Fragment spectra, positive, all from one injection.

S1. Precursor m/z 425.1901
- dominant: 425.1906 [C20H29N2O8+ precursor]
- intermediate: 105.0674 203.0506 [C3H11N2O8+] 423.1638
- minor: 183.0660 198.1255 [C14H16N+] 214.0345 [C8H8NO6+] 225.0914 228.0440 247.0803 [C10H15O7+] 260.1979 [C17H26NO+] 285.1678 [C15H25O5+] 286.1638 [C14H24NO5+] 300.1558 [C18H22NO3+] 304.1249 335.1254 359.0821 363.1860 389.1281 406.1833 407.1815 [C20H27N2O7+ loss of H2O] 423.1044
Result: Best ion formula, uncertain: C20H29N2O8+. This ion alone may not settle the call. Confidence 0.78. RT = 116 s

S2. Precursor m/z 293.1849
- dominant: 177.0529 [C10H9O3+] 293.1851 [C16H25N2O3+ precursor]
- intermediate: 145.0255
- minor: 117.0311 131.0859 [C10H11+] 149.0582 [C9H9O2+] 151.0363 178.0591 188.0552 195.0244 207.0576 272.0779 274.0808
Result: C16H25N2O3+; most likely C16H24N2O3 as [M+H]+. No structure assigned. A better scan would help confirm this. Confidence 0.75. RT = 118 s.
Structure candidates for C16H24N2O3 [M+H]+, most likely first: COc1cc(C=CC(=O)NCCCCCCN)ccc1O (in silico) (0.08); CNCCCCCNC(=O)C=Cc1ccc(O)c(OC)c1 (in silico) (0.05); not listed (0.87)

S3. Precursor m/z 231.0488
- dominant: 97.0270 [C5H5O2+] 127.0353 231.0505 [C9H11O7+ precursor]
- intermediate: 87.0071 [C3H3O3+] 105.0179 [C3H5O4+]
- minor: 81.0331 [C5H5O+] 83.0119 [C4H3O2+] 99.0419 [C5H7O2+] 109.0108 109.0247 125.0957 128.0421 136.1206 145.0492 [C6H9O4+ loss of C3H2O3] 159.0385 163.0131 171.1178 189.0033 198.0282 203.0640 212.0471 215.0598
Result: Best ion formula, uncertain: C9H11O7+. Possibly formed in the source. Confidence 0.60. RT = 122 s

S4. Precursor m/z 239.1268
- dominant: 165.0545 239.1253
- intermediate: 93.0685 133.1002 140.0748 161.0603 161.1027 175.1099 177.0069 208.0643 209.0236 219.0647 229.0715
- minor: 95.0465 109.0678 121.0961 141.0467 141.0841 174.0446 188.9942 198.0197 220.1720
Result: Best ion formula, uncertain: C13H19O4+. RT = 124 s

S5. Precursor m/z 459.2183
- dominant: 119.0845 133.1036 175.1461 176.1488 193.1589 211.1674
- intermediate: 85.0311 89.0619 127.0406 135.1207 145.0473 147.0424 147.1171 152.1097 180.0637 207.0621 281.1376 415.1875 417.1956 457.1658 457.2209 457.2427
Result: Best ion formula, uncertain: C22H35O10+. A better scan would help confirm this. RT = 126 s

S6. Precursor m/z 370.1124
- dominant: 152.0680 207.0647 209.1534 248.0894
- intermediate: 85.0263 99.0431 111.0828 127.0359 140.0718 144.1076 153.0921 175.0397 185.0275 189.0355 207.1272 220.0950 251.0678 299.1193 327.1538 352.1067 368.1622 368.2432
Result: Best ion formula, uncertain: C16H20NO9+. This ion alone may not settle the call. RT = 128 s

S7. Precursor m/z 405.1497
- dominant: 127.0381 [C6H7O3+] 175.0195 182.0788 [C9H12NO3+] 209.1546 248.0910 [C13H14NO4+]
- intermediate: 123.1163 [C9H15+] 139.1099 [C9H15O+] 145.0494 [C6H9O4+] 147.0487 152.0687 [C8H10NO2+] 164.0714 189.0415 207.0556 [C13H7N2O+] 225.1494 227.1604 231.0488 [C9H11O7+] 241.1397 308.1068 358.0783 364.1089 370.1203 403.1177
Result: Best ion formula, uncertain: C16H25N2O10+. This ion alone may not settle the call. Confidence 0.68. RT = 128 s

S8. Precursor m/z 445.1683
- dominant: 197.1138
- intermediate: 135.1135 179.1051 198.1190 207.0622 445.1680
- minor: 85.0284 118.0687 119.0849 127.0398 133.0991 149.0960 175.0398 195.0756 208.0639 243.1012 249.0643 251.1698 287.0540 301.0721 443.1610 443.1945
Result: C20H29O11+; most likely C20H28O11 as [M+H]+. No structure assigned. Some main peaks are unassigned, so the spectrum may be mixed. RT = 133 s

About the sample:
Sample origin: Citrus sinensis
Instrument: maXis 4G
Study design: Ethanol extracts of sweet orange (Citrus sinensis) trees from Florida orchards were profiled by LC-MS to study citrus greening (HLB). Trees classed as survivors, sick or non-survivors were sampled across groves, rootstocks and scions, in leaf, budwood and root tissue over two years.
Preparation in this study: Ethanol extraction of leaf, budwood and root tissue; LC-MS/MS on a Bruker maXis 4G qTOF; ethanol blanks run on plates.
This injection: strain: Valencia scion; genotype: rootstock Swingle; extract: ethanol; setting: orchard grove; disease rating: 3; material: Roots
Dataset: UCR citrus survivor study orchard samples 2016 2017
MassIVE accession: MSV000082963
